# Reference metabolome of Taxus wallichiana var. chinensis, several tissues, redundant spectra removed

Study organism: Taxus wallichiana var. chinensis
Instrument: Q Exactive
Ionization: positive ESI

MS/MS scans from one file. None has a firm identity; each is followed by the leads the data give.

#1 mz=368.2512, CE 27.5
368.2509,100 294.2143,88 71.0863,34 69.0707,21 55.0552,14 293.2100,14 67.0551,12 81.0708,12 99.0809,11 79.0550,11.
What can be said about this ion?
By mass alone: 99.0809 C6H11O+. No formula scored well. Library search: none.

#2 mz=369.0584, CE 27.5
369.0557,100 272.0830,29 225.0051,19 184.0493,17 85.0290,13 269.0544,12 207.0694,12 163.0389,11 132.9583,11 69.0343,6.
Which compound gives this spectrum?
No formula scored well. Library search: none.

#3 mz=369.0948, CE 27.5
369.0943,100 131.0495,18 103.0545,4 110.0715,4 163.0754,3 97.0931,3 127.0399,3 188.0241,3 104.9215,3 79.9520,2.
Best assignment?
Best ion formula, uncertain: C18H18NaO7+.
Ranked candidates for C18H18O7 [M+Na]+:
- CC1(C)OC2OC3C(OC(=O)C=Cc4ccccc4)C(=O)OC3C2O1 11%
- none of these 89%
Peaks:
- 369.0943 = C18H18NaO7+ (precursor)
- 163.0754 = C10H11O2+
- 131.0495 = C9H7O+
- 127.0399 = C6H7O3+
- 103.0545 = C8H7+

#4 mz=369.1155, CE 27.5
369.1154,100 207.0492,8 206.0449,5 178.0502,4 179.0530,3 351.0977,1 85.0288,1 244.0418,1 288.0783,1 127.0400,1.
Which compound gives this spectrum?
By mass alone: 85.0288 C4H5O2+. No formula scored well. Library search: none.

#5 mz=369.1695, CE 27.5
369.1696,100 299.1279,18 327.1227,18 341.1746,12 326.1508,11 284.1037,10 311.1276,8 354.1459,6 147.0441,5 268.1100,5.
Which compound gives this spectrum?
Ion C22H25O5+, likely [M+H]+ of C22H24O5; structure open.
Ranked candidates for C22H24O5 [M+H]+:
- COc1c(C(C)C)cc2c(=O)cc3c(cc2c1OC)C=C(O)C(=O)C3(C)C (in silico) 19%
- none of these 81%
Peaks:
- 369.1696 = C22H25O5+ (precursor)
- 354.1459 = C21H22O5+•
- 341.1746 = C21H25O4+
- 327.1227 = C19H19O5+
- 326.1508 = C20H22O4+•
- 311.1276 = C19H19O4+
- 299.1279 = C18H19O4+
- 284.1037 = C17H16O4+•
- 268.1100 = C17H16O3+•
- 147.0441 = C9H7O2+

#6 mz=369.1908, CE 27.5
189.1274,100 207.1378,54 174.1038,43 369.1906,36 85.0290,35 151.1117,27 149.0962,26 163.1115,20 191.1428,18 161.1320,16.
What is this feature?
Best ion formula, uncertain: C19H29O7+. The call may need more than this one scan.
Peaks:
- 369.1906 = C19H29O7+ (precursor)
- 207.1378 = C13H19O2+
- 191.1428 = C13H19O+
- 189.1274 = C13H17O+
- 174.1038 = C12H14O+•
- 163.1115 = C11H15O+
- 161.1320 = C12H17+
- 151.1117 = C10H15O+
- 149.0962 = C10H13O+
- 85.0290 = C4H5O2+

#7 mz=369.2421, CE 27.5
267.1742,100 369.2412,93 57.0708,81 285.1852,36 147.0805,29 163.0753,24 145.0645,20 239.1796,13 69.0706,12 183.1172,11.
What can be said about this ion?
Best ion formula, uncertain: C24H33O3+.
Peaks:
- 369.2412 = C24H33O3+ (precursor)
- 285.1852 = C19H25O2+
- 267.1742 = C19H23O+
- 239.1796 = C18H23+
- 183.1172 = C14H15+
- 163.0753 = C10H11O2+
- 147.0805 = C10H11O+
- 145.0645 = C10H9O+
- 69.0706 = C5H9+
- 57.0708 = C4H9+

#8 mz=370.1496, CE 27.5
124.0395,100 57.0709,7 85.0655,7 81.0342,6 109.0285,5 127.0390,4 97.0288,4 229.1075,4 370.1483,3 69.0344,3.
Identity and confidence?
Ion C17H24NO8+, likely [M+H]+ of C17H23NO8; structure open.
Peaks:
- 370.1483 = C17H24NO8+ (precursor)
- 229.1075 = C11H17O5+
- 127.0390 = C6H7O3+
- 124.0395 = C6H6NO2+
- 109.0285 = C6H5O2+
- 97.0288 = C5H5O2+
- 85.0655 = C5H9O+
- 81.0342 = C5H5O+
- 57.0709 = C4H9+

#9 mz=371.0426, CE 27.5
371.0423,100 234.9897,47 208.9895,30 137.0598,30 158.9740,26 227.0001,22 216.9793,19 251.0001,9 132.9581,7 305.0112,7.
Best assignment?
Likely iron adduct ion: FeC14H19O8+.

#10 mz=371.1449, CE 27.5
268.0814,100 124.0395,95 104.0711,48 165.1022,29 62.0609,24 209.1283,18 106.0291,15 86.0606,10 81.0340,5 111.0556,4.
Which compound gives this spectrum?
Best ion formula, uncertain: C16H23N2O8+.
Peaks:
- 268.0814 = C12H14NO6+
- 209.1283 = C11H17N2O2+
- 165.1022 = C9H13N2O+
- 124.0395 = C6H6NO2+
- 111.0556 = C5H7N2O+
- 106.0291 = C6H4NO+
- 104.0711 = C4H10NO2+
- 86.0606 = C4H8NO+
- 81.0340 = C5H5O+
- 62.0609 = C2H8NO+

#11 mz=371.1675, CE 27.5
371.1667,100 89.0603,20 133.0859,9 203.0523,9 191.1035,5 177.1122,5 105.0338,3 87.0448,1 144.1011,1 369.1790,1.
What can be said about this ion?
Losses from the precursor: C6H12O6 to 191.1035. Ranked ion formulas (unconfirmed): C16H28NaO8+ 0.69. Top candidate: [M+Na]+ of C16H28O8. Under C16H28NaO8+: fragment formulas: 203.0523 C6H12NaO6+, 191.1035 C10H16NaO2+, 177.1122 C8H17O4+, 133.0859 C6H13O3+, 105.0338 C7H5O+, 89.0603 C4H9O2+. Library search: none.

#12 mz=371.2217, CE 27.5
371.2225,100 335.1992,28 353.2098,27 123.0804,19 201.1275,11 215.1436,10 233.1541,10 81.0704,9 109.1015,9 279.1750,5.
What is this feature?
Composition C23H31O4+; not identified further.
Peaks:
- 371.2225 = C23H31O4+ (precursor)
- 279.1750 = C20H23O+
- 233.1541 = C15H21O2+
- 215.1436 = C15H19O+
- 201.1275 = C14H17O+
- 123.0804 = C8H11O+
- 109.1015 = C8H13+
- 81.0704 = C6H9+

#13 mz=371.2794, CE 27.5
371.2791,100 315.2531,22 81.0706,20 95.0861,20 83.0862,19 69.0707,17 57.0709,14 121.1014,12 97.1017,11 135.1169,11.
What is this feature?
Best ion formula, uncertain: C21H39O5+.
Peaks:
- 371.2791 = C21H39O5+ (precursor)
- 315.2531 = C18H35O4+
- 135.1169 = C10H15+
- 121.1014 = C9H13+
- 97.1017 = C7H13+
- 95.0861 = C7H11+
- 83.0862 = C6H11+
- 81.0706 = C6H9+
- 69.0707 = C5H9+
- 57.0709 = C4H9+

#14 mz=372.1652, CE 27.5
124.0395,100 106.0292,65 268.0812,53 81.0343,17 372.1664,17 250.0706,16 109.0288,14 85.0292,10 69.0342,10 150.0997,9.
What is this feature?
Best ion formula, uncertain: C17H26NO8+.
Peaks:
- 372.1664 = C17H26NO8+ (precursor)
- 268.0812 = C12H14NO6+
- 124.0395 = C6H6NO2+
- 109.0288 = C6H5O2+
- 106.0292 = C6H4NO+
- 85.0292 = C4H5O2+
- 81.0343 = C5H5O+
- 69.0342 = C4H5O+

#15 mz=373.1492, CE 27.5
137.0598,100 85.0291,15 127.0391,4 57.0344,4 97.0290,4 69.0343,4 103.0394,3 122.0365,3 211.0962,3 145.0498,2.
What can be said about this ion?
Ion C17H25O9+, likely [M+H]+ of C17H24O9; structure open.
Peaks:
- 137.0598 = C8H9O2+
- 127.0391 = C6H7O3+
- 85.0291 = C4H5O2+

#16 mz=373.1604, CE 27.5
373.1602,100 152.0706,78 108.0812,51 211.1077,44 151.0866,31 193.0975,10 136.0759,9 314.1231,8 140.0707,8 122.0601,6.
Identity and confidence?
Losses from the precursor: C6H10O5 to 211.1077, C6H12O6 to 193.0975. Ranked ion formulas (unconfirmed): C16H25N2O8+ 0.73. Top candidate: [M+H]+ of C16H24N2O8. Under C16H25N2O8+: fragment formulas: 314.1231 C14H20NO7+, 211.1077 C10H15N2O3+, 193.0975 C10H13N2O2+, 152.0706 C8H10NO2+, 151.0866 C8H11N2O+, 140.0707 C7H10NO2+, 136.0759 C8H10NO+, 122.0601 C7H8NO+, 108.0812 C7H10N+. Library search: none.

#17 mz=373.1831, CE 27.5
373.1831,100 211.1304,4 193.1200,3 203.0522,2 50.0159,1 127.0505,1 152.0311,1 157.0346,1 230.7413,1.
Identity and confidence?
Ion C16H30NaO8+, likely [M+Na]+ of C16H30O8; structure open.
Ranked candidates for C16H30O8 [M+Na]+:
- C=CC(C)(CCC(O)C(C)(C)O)OC1OC(CO)C(O)C(O)C1O 7%
- p-Menthane-1,7,8-triol 8-glucoside, CC(C)(OC1OC(CO)C(O)C(O)C1O)C1CCC(O)(CO)CC1 5%
- C=CC(C)(O)CCC(O)C(C)(C)OC1OC(CO)C(O)C(O)C1O 4%
- p-Menthane-1,2,8-triol 8-glucoside, CC1(O)CCC(C(C)(C)OC2OC(CO)C(O)C(O)C2O)CC1O 3%
- none of these 81%
Peaks:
- 373.1831 = C16H30NaO8+ (precursor)
- 211.1304 = C10H20NaO3+
- 203.0522 = C6H12NaO6+
- 193.1200 = C10H18NaO2+
- 157.0346 = C3H9O7+
- 50.0159 = C4H2+•

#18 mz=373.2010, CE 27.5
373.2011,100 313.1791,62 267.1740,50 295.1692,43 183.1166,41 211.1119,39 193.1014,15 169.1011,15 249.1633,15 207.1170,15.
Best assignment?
Composition C22H29O5+; not identified further.
Peaks:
- 373.2011 = C22H29O5+ (precursor)
- 295.1692 = C20H23O2+
- 267.1740 = C19H23O+
- 249.1633 = C19H21+
- 211.1119 = C15H15O+
- 207.1170 = C16H15+
- 193.1014 = C15H13+
- 183.1166 = C14H15+
- 169.1011 = C13H13+

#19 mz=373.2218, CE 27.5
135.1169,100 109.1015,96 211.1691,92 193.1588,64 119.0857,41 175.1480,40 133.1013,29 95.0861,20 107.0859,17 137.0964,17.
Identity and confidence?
Ion C19H33O7+, likely [M+H]+ of C19H32O7; structure open.
Ranked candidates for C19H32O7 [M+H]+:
- CC1=CC(=O)CC(C)(C)C1CCC(C)OC1OC(CO)C(O)C(O)C1O 12%
- none of these 88%
Peaks:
- 211.1691 = C13H23O2+
- 193.1588 = C13H21O+
- 175.1480 = C13H19+
- 137.0964 = C9H13O+
- 135.1169 = C10H15+
- 133.1013 = C10H13+
- 119.0857 = C9H11+
- 109.1015 = C8H13+
- 107.0859 = C8H11+
- 95.0861 = C7H11+

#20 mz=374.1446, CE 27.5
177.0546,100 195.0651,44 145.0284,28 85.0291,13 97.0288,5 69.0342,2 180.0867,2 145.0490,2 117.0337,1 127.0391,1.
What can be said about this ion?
Tentatively COc1cc(C=CC(=O)O)ccc1OC1OC(CO)C(O)C(O)C1O or a related isomer (C16H20O9, [M+NH4]+).
Ranked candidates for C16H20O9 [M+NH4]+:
- COc1cc(C=CC(=O)O)ccc1OC1OC(CO)C(O)C(O)C1O 61%
- Feruloyl Hexoside, COc1cc(C=CC(=O)OC2OC(CO)C(O)C(O)C2O)ccc1O 12%
- none of these 27%
Peaks:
- 195.0651 = C10H11O4+
- 177.0546 = C10H9O3+
- 145.0284 = C9H5O2+
- 97.0288 = C5H5O2+
- 85.0291 = C4H5O2+

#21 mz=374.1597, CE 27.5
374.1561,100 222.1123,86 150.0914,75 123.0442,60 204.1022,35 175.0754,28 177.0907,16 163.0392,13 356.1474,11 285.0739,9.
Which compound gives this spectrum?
By mass alone: 150.0914 C9H12NO+, 123.0442 C7H7O2+. No formula scored well. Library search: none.

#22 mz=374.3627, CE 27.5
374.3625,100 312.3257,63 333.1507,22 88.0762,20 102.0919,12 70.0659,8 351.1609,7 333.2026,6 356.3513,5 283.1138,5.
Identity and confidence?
Tentatively 2-[hexadecyl-[2-(2-hydroxyethoxy)ethyl]amino]ethanol, CCCCCCCCCCCCCCCCN(CCO)CCOCCO or a related isomer (C22H47NO3, [M+H]+).
Ranked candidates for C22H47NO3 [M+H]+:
- 2-[hexadecyl-[2-(2-hydroxyethoxy)ethyl]amino]ethanol, CCCCCCCCCCCCCCCCN(CCO)CCOCCO 58%
- none of these 42%
Peaks:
- 374.3625 = C22H48NO3+ (precursor)
- 312.3257 = C20H42NO+
- 102.0919 = C5H12NO+
- 88.0762 = C4H10NO+
- 70.0659 = C4H8N+

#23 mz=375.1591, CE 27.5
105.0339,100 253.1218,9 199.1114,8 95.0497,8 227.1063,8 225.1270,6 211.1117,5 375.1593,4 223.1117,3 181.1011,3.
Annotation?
Best ion formula, uncertain: C24H23O4+.
Peaks:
- 375.1593 = C24H23O4+ (precursor)
- 253.1218 = C17H17O2+
- 227.1063 = C15H15O2+
- 225.1270 = C16H17O+
- 211.1117 = C15H15O+
- 199.1114 = C14H15O+
- 105.0339 = C7H5O+
- 95.0497 = C6H7O+

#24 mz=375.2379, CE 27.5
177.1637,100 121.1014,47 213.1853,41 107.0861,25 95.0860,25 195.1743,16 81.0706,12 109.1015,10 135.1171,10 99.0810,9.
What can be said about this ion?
Tentatively Tsangane L 3-glucoside, CC1=C(CCC(C)O)C(C)(C)CC(OC2OC(CO)C(O)C(O)C2O)C1 or a related isomer (C19H34O7, [M+H]+).
Ranked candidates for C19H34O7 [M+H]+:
- Tsangane L 3-glucoside, CC1=C(CCC(C)O)C(C)(C)CC(OC2OC(CO)C(O)C(O)C2O)C1 33%
- CC1=C(CCC(C)OC2OC(CO)C(O)C(O)C2O)C(C)(C)CC(O)C1 12%
- none of these 55%
Peaks:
- 213.1853 = C13H25O2+
- 195.1743 = C13H23O+
- 177.1637 = C13H21+
- 135.1171 = C10H15+
- 121.1014 = C9H13+
- 109.1015 = C8H13+
- 107.0861 = C8H11+
- 99.0810 = C6H11O+
- 95.0860 = C7H11+
- 81.0706 = C6H9+

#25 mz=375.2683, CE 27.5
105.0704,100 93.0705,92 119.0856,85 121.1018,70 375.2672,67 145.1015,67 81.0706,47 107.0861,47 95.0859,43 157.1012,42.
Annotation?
Best ion formula, uncertain: C27H35O+.
Ranked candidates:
- 3-hydroxy-10'-apo-alpha-carotenal, CC(C=CC=O)=CC=CC=C(C)C=CC=C(C)C=CC1C(C)=CC(O)CC1(C)C as [M+H-H2O]+ 13%
- CC(C=CC=O)=CC=CC=C(C)C=CC=C(C)C=CC1C(C)=CC=CC1(C)C as [M+H]+ (in silico) 9%
- none of these 78%
Peaks:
- 375.2672 = C27H35O+ (precursor)
- 157.1012 = C12H13+
- 145.1015 = C11H13+
- 121.1018 = C9H13+
- 119.0856 = C9H11+
- 107.0861 = C8H11+
- 105.0704 = C8H9+
- 95.0859 = C7H11+
- 93.0705 = C7H9+
- 81.0706 = C6H9+

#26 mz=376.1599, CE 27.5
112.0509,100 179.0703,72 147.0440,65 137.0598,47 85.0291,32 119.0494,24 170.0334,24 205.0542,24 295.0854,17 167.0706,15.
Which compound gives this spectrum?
Ion C16H26NO9+, likely [M+NH4]+ of C16H22O9; structure open.
Peaks:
- 179.0703 = C10H11O3+
- 167.0706 = C9H11O3+
- 147.0440 = C9H7O2+
- 137.0598 = C8H9O2+
- 119.0494 = C8H7O+
- 85.0291 = C4H5O2+

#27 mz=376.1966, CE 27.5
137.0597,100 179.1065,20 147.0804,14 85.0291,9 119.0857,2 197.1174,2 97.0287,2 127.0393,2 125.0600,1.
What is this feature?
Tentatively COc1cc(CCC(C)O)ccc1OC1OC(CO)C(O)C(O)C1O or a related isomer (C17H26O8, [M+NH4]+).
Ranked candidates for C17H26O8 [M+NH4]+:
- COc1cc(CCC(C)O)ccc1OC1OC(CO)C(O)C(O)C1O 35%
- none of these 65%
Peaks:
- 179.1065 = C11H15O2+
- 147.0804 = C10H11O+
- 137.0597 = C8H9O2+
- 85.0291 = C4H5O2+

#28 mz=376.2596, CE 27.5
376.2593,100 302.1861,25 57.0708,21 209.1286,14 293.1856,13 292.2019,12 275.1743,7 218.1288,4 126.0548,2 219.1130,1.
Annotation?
[M+H]+ of C21H33N3O3, probably CC(C)(C)C(=O)Nc1cc(NC(=O)C(C)(C)C)cc(NC(=O)C(C)(C)C)c1.
Ranked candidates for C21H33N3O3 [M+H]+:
- CC(C)(C)C(=O)Nc1cc(NC(=O)C(C)(C)C)cc(NC(=O)C(C)(C)C)c1 75%
- none of these 25%
Peaks:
- 376.2593 = C21H34N3O3+ (precursor)
- 302.1861 = C17H24N3O2+
- 293.1856 = C16H25N2O3+
- 292.2019 = C16H26N3O2+
- 219.1130 = C12H15N2O2+
- 218.1288 = C12H16N3O+
- 209.1286 = C11H17N2O2+
- 126.0548 = C6H8NO2+
- 57.0708 = C4H9+

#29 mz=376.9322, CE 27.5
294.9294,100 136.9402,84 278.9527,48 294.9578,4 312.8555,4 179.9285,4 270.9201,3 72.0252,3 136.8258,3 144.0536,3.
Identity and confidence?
Likely inorganic or metal-containing ion.

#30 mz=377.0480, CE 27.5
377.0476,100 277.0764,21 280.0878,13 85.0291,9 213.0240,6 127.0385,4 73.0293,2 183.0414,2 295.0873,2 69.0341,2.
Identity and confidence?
No formula scored well. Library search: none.
